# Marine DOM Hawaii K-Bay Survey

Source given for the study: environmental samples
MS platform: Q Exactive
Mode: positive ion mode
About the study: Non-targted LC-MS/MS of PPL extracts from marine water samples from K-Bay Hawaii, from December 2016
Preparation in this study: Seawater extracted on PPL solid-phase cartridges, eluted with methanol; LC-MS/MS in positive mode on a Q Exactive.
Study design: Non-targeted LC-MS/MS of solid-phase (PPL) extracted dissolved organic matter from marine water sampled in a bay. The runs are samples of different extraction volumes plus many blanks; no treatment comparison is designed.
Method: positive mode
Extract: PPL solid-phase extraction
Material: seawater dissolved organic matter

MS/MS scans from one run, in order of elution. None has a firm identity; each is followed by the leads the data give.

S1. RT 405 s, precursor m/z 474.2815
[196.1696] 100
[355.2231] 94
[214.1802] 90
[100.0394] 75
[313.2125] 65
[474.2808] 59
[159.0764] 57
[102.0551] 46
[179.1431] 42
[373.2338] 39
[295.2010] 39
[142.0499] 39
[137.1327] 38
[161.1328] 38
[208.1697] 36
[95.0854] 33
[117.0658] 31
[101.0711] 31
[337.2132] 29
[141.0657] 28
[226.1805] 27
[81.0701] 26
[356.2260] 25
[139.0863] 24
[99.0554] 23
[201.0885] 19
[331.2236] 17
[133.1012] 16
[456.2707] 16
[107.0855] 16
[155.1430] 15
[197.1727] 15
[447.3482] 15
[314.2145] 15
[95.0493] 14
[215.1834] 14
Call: Fragments with one fitting formula: 161.1328 C12H17+, 142.0499 C6H8NO3+, 137.1327 C10H17+, 133.1012 C10H13+, 107.0855 C8H11+, 102.0551 C4H8NO2+, 101.0711 C4H9N2O+, 100.0394 C4H6NO2+, 99.0554 C4H7N2O+, 95.0854 C7H11+, 81.0701 C6H9+. Formula: undetermined. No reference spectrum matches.

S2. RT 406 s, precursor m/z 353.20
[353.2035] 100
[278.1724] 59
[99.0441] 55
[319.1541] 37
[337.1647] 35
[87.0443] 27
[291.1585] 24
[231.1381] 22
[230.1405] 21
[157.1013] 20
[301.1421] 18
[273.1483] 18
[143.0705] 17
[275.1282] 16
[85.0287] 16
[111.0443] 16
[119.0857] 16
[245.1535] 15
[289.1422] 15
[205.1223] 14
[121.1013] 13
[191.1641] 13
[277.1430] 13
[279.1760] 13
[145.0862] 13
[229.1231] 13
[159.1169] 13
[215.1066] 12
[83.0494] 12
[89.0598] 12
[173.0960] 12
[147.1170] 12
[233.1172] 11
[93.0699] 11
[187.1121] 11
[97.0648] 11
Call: Fragments with one fitting formula: 159.1169 C12H15+, 157.1013 C12H13+, 147.1170 C11H15+, 121.1013 C9H13+, 119.0857 C9H11+, 93.0699 C7H9+, 89.0598 C4H9O2+, 87.0443 C4H7O2+, 85.0287 C4H5O2+. Commonly read as 89.0598 (polyethylene glycol unit), though other structures fit. Formula: undetermined. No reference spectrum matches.

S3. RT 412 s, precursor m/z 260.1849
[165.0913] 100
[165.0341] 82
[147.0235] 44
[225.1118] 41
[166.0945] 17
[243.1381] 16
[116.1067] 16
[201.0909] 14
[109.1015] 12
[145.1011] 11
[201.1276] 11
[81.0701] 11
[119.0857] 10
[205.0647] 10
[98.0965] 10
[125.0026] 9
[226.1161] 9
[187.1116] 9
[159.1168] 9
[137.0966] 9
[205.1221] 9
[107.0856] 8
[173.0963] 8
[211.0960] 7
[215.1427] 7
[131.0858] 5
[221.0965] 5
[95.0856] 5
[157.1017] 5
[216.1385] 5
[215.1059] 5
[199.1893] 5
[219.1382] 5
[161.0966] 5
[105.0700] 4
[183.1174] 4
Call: Fragments with one fitting formula: 109.1015 C8H13+, 98.0965 C6H12N+, 95.0856 C7H11+, 81.0701 C6H9+. Formula: undetermined. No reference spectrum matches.

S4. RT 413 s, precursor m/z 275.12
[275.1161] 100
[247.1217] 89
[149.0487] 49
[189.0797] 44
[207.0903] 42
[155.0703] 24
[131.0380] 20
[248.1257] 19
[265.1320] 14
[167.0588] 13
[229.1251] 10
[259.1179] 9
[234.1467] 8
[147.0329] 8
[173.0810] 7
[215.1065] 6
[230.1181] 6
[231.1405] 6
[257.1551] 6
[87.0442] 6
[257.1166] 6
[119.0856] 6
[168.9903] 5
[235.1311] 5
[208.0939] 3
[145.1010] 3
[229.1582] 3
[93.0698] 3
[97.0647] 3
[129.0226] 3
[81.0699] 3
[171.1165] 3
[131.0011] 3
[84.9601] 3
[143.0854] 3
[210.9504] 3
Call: Fragments with one fitting formula: 119.0856 C9H11+, 87.0442 C4H7O2+. Formula: undetermined. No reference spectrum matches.

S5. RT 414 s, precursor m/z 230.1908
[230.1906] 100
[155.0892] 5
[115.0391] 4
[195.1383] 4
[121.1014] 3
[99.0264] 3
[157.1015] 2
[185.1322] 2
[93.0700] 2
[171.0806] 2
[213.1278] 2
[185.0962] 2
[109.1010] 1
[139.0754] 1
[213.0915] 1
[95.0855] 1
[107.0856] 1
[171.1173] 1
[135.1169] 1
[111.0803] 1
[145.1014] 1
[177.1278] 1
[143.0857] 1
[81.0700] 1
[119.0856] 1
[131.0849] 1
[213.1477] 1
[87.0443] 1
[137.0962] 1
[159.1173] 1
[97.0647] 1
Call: Fragments with one fitting formula: 171.1173 C13H15+, 159.1173 C12H15+, 157.1015 C12H13+, 145.1014 C11H13+, 143.0857 C11H11+, 135.1169 C10H15+, 121.1014 C9H13+, 119.0856 C9H11+, 107.0856 C8H11+, 95.0855 C7H11+, 93.0700 C7H9+, 81.0700 C6H9+. Formula: undetermined. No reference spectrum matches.

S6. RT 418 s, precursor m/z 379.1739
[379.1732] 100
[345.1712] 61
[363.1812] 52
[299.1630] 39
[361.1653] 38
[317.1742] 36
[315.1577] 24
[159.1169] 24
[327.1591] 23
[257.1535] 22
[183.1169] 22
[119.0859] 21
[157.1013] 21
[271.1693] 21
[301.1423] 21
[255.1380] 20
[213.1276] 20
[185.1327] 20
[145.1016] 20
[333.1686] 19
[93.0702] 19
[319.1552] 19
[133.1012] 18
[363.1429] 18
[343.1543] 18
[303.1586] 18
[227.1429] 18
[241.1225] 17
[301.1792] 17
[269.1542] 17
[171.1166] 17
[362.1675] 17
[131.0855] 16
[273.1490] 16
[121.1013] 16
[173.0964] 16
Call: Probably not a sample metabolite as such: calcium adduct ion, CaC15H33NO5S+. Estimated probability 0.52.

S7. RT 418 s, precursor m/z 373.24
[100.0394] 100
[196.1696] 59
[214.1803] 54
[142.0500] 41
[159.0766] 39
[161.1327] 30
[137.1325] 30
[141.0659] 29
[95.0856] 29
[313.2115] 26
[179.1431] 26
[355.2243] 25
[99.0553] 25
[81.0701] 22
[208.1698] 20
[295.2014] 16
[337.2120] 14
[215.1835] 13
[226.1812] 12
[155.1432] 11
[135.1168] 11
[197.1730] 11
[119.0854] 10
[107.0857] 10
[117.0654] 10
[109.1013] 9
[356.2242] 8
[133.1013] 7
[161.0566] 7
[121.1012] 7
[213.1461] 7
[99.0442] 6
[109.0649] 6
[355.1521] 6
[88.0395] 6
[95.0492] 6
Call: Fragments with one fitting formula: 161.1327 C12H17+, 142.0500 C6H8NO3+, 137.1325 C10H17+, 135.1168 C10H15+, 133.1013 C10H13+, 121.1012 C9H13+, 119.0854 C9H11+, 109.1013 C8H13+, 107.0857 C8H11+, 100.0394 C4H6NO2+, 99.0553 C4H7N2O+, 95.0856 C7H11+, 88.0395 C3H6NO2+, 81.0701 C6H9+. Formula: undetermined. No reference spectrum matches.

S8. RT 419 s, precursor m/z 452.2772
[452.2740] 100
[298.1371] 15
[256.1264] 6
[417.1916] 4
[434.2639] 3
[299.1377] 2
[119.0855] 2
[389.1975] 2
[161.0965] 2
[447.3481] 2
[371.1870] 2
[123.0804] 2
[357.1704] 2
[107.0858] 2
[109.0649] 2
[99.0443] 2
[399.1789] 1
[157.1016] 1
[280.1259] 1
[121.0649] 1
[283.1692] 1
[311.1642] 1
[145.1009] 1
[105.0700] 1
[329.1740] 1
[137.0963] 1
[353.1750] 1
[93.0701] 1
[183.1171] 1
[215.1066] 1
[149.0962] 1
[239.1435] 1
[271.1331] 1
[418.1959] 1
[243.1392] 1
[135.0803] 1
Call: Fragments with one fitting formula: 157.1016 C12H13+, 119.0855 C9H11+, 107.0858 C8H11+, 105.0700 C8H9+, 93.0701 C7H9+. Formula: undetermined. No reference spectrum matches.

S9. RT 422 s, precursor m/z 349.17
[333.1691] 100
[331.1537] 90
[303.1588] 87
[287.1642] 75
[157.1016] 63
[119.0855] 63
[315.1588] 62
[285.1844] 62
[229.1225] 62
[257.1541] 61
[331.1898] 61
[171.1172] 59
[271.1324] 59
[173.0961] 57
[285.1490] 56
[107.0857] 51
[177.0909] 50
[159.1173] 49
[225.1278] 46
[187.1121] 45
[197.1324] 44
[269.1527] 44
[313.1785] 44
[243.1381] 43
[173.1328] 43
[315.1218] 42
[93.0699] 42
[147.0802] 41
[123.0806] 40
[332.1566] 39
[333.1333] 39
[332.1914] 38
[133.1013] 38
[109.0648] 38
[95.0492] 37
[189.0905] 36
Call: Fragments with one fitting formula: 173.1328 C13H17+, 171.1172 C13H15+, 159.1173 C12H15+, 157.1016 C12H13+, 133.1013 C10H13+, 119.0855 C9H11+, 107.0857 C8H11+, 93.0699 C7H9+. Formula: undetermined. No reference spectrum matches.

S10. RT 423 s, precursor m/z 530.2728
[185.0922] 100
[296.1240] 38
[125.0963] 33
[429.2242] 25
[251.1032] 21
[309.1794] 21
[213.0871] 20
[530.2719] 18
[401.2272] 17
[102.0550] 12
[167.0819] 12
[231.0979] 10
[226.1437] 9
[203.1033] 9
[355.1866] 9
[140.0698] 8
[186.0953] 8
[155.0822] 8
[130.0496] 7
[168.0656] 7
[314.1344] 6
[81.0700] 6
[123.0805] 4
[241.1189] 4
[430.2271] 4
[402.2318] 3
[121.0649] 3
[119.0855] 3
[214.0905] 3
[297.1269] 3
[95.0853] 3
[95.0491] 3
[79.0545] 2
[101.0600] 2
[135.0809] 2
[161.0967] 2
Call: Fragments with one fitting formula: 102.0550 C4H8NO2+, 81.0700 C6H9+. Formula: undetermined. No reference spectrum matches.

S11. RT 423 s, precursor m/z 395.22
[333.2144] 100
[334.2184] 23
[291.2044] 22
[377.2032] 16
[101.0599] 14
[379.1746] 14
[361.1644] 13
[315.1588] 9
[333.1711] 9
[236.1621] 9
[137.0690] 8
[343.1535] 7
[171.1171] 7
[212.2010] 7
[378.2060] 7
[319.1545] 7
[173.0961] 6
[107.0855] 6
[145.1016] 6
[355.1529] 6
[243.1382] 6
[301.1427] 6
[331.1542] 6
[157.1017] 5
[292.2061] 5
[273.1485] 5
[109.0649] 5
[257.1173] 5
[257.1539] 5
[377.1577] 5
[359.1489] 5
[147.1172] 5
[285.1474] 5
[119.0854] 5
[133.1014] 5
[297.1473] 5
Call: Fragments with one fitting formula: 171.1171 C13H15+, 157.1017 C12H13+, 145.1016 C11H13+, 107.0855 C8H11+. Formula: undetermined. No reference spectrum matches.

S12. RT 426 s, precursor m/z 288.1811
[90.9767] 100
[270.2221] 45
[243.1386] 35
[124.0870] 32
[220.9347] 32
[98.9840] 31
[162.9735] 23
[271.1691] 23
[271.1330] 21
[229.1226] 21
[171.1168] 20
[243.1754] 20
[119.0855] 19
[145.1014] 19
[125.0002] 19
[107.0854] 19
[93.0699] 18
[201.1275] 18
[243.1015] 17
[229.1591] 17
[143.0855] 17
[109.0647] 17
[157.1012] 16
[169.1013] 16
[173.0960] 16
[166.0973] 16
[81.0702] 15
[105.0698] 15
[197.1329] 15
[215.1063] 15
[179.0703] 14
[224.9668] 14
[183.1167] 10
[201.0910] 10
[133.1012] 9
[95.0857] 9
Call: Fragments with one fitting formula: 95.0857 C7H11+, 93.0699 C7H9+, 81.0702 C6H9+. Formula: undetermined. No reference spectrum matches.

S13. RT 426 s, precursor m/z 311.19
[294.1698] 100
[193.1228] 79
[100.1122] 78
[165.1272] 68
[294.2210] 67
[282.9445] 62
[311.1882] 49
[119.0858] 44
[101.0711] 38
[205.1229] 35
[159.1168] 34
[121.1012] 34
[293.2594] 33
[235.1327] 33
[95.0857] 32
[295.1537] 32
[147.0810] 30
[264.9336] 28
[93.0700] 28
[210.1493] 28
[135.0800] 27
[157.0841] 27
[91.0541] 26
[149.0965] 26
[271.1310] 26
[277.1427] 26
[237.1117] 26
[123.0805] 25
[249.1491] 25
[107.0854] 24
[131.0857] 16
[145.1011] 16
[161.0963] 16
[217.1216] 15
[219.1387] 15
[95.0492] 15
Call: Fragments with one fitting formula: 159.1168 C12H15+, 145.1011 C11H13+, 131.0857 C10H11+, 121.1012 C9H13+, 119.0858 C9H11+, 107.0854 C8H11+, 101.0711 C4H9N2O+, 100.1122 C6H14N+, 95.0857 C7H11+, 93.0700 C7H9+. Formula: undetermined. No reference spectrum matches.

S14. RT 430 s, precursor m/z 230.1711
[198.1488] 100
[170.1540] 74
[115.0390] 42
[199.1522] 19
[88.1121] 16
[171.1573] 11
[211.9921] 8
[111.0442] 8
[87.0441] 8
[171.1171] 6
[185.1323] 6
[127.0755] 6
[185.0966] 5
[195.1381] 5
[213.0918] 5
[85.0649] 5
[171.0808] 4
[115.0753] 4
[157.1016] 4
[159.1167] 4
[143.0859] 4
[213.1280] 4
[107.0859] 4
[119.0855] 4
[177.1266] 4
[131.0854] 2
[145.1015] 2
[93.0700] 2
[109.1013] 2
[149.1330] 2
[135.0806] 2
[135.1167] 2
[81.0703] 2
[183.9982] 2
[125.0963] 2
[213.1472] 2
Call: Fragments with one fitting formula: 88.1121 C5H14N+. Formula: undetermined. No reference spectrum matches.

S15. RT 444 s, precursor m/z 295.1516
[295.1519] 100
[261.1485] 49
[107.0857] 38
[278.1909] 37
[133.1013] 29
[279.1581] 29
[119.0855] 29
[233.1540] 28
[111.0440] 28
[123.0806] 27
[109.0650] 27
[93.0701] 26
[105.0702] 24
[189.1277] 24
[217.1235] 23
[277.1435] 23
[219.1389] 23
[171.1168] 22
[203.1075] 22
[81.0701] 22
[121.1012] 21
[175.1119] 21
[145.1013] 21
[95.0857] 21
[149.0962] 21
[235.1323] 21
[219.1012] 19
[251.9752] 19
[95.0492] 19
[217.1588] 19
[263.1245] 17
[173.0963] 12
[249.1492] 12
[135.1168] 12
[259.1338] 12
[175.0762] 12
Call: Fragments with one fitting formula: 145.1013 C11H13+, 135.1168 C10H15+, 133.1013 C10H13+, 121.1012 C9H13+, 119.0855 C9H11+, 107.0857 C8H11+, 105.0702 C8H9+, 95.0857 C7H11+, 93.0701 C7H9+, 81.0701 C6H9+. Formula: undetermined. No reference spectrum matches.

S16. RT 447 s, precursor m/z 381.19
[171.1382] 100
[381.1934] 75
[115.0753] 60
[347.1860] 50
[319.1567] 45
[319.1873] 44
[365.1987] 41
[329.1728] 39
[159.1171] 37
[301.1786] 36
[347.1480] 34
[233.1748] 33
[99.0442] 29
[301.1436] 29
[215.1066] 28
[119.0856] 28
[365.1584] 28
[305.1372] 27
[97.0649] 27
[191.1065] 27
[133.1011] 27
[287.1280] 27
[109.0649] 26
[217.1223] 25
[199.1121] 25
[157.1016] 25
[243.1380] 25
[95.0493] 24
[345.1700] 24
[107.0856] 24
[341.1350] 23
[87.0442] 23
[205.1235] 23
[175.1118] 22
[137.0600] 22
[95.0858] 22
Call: Fragments with one fitting formula: 159.1171 C12H15+, 157.1016 C12H13+, 133.1011 C10H13+, 119.0856 C9H11+, 107.0856 C8H11+, 95.0858 C7H11+, 87.0442 C4H7O2+. Formula: undetermined. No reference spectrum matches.
